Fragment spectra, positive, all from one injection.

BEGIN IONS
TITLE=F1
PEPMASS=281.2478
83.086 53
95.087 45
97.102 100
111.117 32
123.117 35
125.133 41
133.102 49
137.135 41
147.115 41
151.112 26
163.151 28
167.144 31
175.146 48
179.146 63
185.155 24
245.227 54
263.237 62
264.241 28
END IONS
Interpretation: Neutral losses: H2O to 263.237, 2 H2O to 245.227. Fragments with one fitting formula: 151.112 C10H15O+, 125.133 C9H17+, 123.117 C9H15+, 111.117 C8H15+, 97.102 C7H13+, 83.086 C6H11+. tR 436 s.

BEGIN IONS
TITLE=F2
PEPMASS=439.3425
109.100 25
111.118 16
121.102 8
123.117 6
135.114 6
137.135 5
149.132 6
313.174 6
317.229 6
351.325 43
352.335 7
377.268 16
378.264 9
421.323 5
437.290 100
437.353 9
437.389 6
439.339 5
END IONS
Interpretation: Fragments with one fitting formula: 149.132 C11H17+, 123.117 C9H15+. tR 438 s.

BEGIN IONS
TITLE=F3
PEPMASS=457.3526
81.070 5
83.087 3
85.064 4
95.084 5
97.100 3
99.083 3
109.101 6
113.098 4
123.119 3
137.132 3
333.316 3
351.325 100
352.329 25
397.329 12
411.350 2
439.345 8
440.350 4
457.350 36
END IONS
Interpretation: C26H49O6+; most likely C26H48O6 as [M+H]+. No structure assigned. Estimated probability 0.84. tR 438 s.
Peak formulas, by exact mass: 81.070 C6H9+; 95.084 C7H11+; 109.101 C8H13+; 351.325 C23H43O2+ (C3H6O4 lost); 397.329 C24H45O4+ (C2H4O2 lost); 457.350 C26H49O6+ (precursor)

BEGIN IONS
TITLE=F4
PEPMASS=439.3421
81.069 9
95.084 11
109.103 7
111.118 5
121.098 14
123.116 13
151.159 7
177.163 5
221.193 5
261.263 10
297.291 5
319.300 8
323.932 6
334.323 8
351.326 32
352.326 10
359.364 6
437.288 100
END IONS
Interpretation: Tentative composition C26H47O5+. This ion alone may not settle the call. Some main peaks are unassigned, so the spectrum may be mixed. tR 439 s.

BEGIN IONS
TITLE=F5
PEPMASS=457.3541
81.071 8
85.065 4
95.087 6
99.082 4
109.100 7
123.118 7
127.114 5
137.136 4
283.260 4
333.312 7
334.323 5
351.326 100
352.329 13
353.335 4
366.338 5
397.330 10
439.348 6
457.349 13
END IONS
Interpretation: C26H49O6+; most likely C26H48O6 as [M+H]+. No structure assigned. Estimated probability 0.82. tR 439 s.
Peak formulas, by exact mass: 85.065 C5H9O+; 109.100 C8H13+; 351.326 C23H43O2+ (C3H6O4 lost); 397.330 C24H45O4+ (C2H4O2 lost); 457.349 C26H49O6+ (precursor)

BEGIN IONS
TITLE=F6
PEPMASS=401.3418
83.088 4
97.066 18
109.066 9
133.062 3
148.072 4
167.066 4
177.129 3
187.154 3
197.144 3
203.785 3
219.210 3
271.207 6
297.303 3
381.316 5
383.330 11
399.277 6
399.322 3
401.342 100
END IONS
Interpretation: Tentative composition C27H45O2+. tR 440 s.

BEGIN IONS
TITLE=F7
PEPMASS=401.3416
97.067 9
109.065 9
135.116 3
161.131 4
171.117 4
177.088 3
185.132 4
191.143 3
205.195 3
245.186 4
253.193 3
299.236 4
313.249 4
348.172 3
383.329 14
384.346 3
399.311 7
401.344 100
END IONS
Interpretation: Fragments with one fitting formula: 171.117 C13H15+, 135.116 C10H15+, 109.065 C7H9O+. tR 441 s.

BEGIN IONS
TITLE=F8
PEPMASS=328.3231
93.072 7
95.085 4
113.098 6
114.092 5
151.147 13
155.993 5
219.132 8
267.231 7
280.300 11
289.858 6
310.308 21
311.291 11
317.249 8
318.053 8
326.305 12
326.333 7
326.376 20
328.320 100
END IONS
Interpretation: The ion is C20H42NO2+. A better scan would help confirm this. tR 443 s.

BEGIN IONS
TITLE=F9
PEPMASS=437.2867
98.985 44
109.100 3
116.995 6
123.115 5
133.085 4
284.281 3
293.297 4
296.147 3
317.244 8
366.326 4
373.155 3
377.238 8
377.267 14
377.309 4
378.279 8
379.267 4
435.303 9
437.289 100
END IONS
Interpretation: Tentative composition C25H41O6+. A better scan would help confirm this. tR 443 s.

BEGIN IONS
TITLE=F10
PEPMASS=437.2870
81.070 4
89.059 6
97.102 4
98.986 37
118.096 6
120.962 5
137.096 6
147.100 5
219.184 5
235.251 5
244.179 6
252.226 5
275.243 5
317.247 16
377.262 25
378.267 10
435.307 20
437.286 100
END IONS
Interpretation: Tentative composition C25H41O6+. A better scan would help confirm this. tR 444 s.

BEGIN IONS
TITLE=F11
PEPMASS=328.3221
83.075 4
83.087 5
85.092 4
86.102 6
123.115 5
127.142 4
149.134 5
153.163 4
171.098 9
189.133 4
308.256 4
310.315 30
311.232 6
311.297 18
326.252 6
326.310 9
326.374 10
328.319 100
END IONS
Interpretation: The ion is C20H42NO2+. tR 444 s.

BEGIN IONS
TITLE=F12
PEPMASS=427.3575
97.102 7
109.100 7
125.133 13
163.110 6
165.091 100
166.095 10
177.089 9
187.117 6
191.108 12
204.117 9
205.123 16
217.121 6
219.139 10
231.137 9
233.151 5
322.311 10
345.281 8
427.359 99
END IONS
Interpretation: C29H47O2+; most likely C29H46O2 as [M+H]+. No structure assigned. Class: Prenol lipids. Estimated probability 0.85. tR 445 s.
Peak formulas, by exact mass: 97.102 C7H13+; 109.100 C8H13+; 125.133 C9H17+; 165.091 C10H13O2+; 217.121 C14H17O2+; 219.139 C14H19O2+; 231.137 C15H19O2+ (C14H28 lost); 427.359 C29H47O2+ (precursor)
Chance of each structure for C29H46O2 [M+H]+: CC(C)=CCCC(C)=CCCC(C)CCCC1(C)CCc2c(C)c(O)c(C)c(C)c2O1, p=30%; C=CC(C(C)CCC=C(C)CCCC(C)C)C1(C)CCc2c(C)c(O)c(C)c(C)c2O1, p=10%; Cc1c(C)c2c(c(C)c1O)CCC(C)(CCCC(C)CC=CC(C)C=CCC(C)C)O2, p=10%; none of these, p=50%

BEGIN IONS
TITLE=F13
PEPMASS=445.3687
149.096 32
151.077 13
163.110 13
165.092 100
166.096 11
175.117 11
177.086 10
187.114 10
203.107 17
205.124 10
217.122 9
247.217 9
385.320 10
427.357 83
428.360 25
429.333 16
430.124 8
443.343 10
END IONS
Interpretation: Tentative composition C29H49O3+. Class: Prenol lipids. Estimated probability 0.84. tR 445 s.
Peak formulas, by exact mass: 149.096 C10H13O+; 165.092 C10H13O2+; 203.107 C13H15O2+; 217.122 C14H17O2+; 427.357 C29H47O2+ (H2O lost); 429.333 C28H45O3+ (CH4 lost)

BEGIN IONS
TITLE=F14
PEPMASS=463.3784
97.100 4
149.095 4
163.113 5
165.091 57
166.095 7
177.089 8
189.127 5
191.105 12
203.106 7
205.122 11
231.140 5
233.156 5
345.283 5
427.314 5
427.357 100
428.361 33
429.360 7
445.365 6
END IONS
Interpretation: Tentatively Cc1c(C)c2c(c(C)c1O)CCC(C)(CCCC(C)CCCC(C)(O)CCCC(C)(C)O)O2 or a related isomer (C29H50O4, [M+H]+). Class: Prenol lipids. Estimated probability 0.51. tR 446 s.
Peak formulas, by exact mass: 97.100 C7H13+; 149.095 C10H13O+; 165.091 C10H13O2+; 189.127 C13H17O+; 203.106 C13H15O2+; 205.122 C13H17O2+; 427.357 C29H47O2+ (2 H2O lost); 445.365 C29H49O3+ (H2O lost)
Chance of each structure for C29H50O4 [M+H]+: Cc1c(C)c2c(c(C)c1O)CCC(C)(CCCC(C)CCCC(C)(O)CCCC(C)(C)O)O2, p=37%; CC1=C(C)C(=O)C(CCC(C)(O)CCCC(C)CCCC(C)CCCC(C)(C)O)=C(C)C1=O, p=10%; Cc1c(C)c2c(c(C)c1O)CCC(C)(CCCC(C)CC(O)CC(C)CCCC(C)(C)O)O2, p=9%; Cc1c(C)c2c(c(C)c1O)CC(O)C(C)(CCCC(C)CCCC(C)CCCC(C)CO)O2 (in silico), p=4%; none of these, p=40%

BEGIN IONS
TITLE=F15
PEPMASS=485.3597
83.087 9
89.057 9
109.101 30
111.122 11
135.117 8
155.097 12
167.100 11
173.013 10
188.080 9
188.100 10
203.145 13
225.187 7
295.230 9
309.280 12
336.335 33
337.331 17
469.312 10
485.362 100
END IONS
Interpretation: Tentative composition C31H49O4+. A better scan would help confirm this. tR 446 s.

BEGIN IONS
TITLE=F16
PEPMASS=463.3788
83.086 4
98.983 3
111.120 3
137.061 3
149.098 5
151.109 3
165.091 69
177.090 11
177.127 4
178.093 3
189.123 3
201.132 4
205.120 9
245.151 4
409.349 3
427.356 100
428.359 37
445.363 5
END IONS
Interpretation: The ion is C29H51O4+. A better scan would help confirm this. Estimated probability 0.93. tR 447 s.
Peak formulas, by exact mass: 165.091 C10H13O2+; 177.090 C11H13O2+; 427.356 C29H47O2+ (2 H2O lost)

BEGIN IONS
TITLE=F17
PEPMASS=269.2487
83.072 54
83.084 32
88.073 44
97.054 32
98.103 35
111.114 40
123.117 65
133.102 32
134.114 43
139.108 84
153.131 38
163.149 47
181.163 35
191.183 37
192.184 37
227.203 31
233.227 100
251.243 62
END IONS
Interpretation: Neutral losses: 2 H2O to 233.227, C3H6 to 227.203. Fragments with one fitting formula: 123.117 C9H15+. tR 448 s.

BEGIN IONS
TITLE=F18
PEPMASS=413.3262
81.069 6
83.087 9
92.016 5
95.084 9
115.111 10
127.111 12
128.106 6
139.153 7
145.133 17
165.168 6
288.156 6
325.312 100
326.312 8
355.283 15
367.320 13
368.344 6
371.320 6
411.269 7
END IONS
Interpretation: Tentative composition C24H45O5+. tR 450 s.

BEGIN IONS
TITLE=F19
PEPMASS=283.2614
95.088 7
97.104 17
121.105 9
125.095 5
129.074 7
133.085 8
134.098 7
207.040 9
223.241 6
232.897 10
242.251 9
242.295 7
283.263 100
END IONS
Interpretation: The ion is C18H35O2+. A better scan would help confirm this. tR 451 s.

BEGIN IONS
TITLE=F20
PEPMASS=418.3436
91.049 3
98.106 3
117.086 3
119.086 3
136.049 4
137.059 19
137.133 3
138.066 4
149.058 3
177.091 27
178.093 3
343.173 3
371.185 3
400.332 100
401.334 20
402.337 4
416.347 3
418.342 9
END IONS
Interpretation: Tentative composition C25H44N3O2+. A better scan would help confirm this. Estimated probability 0.79. tR 453 s.
Peak formulas, by exact mass: 137.059 C8H9O2+; 177.091 C11H13O2+; 400.332 C25H42N3O+ (H2O lost); 418.342 C25H44N3O2+ (precursor)

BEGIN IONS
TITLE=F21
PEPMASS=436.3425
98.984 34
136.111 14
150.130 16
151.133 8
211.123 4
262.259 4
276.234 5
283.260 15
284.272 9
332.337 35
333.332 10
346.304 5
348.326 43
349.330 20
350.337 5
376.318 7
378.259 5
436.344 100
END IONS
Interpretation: Tentative composition C26H46NO4+. tR 456 s.

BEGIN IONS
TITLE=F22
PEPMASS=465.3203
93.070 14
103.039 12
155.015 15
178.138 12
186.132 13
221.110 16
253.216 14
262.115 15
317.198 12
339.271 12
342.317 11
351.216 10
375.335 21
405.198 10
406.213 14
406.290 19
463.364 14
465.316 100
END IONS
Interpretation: Tentative composition C25H46NaO6+. A better scan would help confirm this. tR 458 s.

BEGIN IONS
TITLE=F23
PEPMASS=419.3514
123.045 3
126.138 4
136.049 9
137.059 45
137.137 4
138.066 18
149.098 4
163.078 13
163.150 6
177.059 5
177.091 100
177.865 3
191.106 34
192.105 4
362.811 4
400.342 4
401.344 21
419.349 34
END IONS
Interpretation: Ranked ion formulas (unconfirmed): C27H47O3+ (score 0.88, explains 38%). If C27H47O3+: fragments: 191.106 C12H15O2+, 177.091 C11H13O2+, 137.059 C8H9O2+. tR 459 s.

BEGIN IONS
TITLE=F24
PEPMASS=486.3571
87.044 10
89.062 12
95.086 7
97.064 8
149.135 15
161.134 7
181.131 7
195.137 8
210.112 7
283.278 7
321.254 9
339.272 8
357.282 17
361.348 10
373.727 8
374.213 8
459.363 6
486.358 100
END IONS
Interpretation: Tentative composition C30H48NO4+. A better scan would help confirm this. tR 459 s.

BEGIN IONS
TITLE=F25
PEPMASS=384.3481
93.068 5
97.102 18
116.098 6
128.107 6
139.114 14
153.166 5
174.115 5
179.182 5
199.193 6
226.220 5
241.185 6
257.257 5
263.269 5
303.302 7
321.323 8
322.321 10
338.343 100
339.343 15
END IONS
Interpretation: Tentative composition C23H46NO3+. Estimated probability 0.87. tR 460 s.
Peak formulas, by exact mass: 97.102 C7H13+; 128.107 C7H14NO+; 303.302 C22H39+ (CH7NO3 lost); 338.343 C22H44NO+ (CH2O2 lost)

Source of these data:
Source: Homo sapiens
Acquired on: maXis impact HD
Method: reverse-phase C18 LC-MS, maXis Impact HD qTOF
Extract: 90% ethanol-water
Material: stool (fecal swab)
Data set: American Gut Phase 1 - Metabolomics
Keywords: human, stool, fecal, metabolome
